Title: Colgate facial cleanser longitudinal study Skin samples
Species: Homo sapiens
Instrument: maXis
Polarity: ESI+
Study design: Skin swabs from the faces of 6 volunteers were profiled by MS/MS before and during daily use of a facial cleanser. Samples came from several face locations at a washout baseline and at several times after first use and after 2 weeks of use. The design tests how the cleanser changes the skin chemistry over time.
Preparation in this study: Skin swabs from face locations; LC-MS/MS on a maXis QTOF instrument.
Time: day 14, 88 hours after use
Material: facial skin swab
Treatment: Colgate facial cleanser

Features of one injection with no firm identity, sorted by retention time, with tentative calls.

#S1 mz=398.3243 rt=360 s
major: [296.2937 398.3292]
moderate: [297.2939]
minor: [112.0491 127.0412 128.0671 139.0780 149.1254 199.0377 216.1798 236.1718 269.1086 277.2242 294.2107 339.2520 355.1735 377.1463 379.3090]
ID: Best ion formula, uncertain: C23H44NO4+. A better scan would help confirm this. (p = 0.82).
Annotated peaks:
296.2937: C19H38NO+ loss of C4H6O3
339.2520: C20H35O4+ loss of C3H9N
398.3292: C23H44NO4+ (precursor)

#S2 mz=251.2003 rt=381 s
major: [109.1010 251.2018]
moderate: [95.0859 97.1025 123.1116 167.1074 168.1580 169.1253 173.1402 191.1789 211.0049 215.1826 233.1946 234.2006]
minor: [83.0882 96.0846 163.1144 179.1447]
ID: Tentatively the lipid FA 16:3 (C16H26O2, [M+H]+).

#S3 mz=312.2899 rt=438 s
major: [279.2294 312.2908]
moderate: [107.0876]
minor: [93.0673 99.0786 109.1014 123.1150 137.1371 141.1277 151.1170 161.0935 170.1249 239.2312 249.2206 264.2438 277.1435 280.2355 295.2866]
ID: Best ion formula, uncertain: C19H38NO2+.

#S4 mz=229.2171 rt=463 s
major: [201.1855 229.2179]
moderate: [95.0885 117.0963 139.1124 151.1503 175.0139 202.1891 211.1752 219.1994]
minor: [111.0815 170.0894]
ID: Best ion formula, uncertain: C14H29O2+. A better scan would help confirm this.

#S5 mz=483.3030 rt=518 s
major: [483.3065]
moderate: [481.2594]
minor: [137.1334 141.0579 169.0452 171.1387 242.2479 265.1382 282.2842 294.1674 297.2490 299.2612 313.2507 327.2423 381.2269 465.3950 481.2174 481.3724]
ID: Low-mass fragments fit 171.1387 C10H19O2+, 137.1334 C10H17+.

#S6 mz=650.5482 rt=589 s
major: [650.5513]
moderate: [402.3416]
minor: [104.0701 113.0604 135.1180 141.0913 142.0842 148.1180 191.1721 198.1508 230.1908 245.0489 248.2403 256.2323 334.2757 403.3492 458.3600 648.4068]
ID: Low-mass fragments fit 113.0604 C6H9O2+, 104.0701 C4H10NO2+.
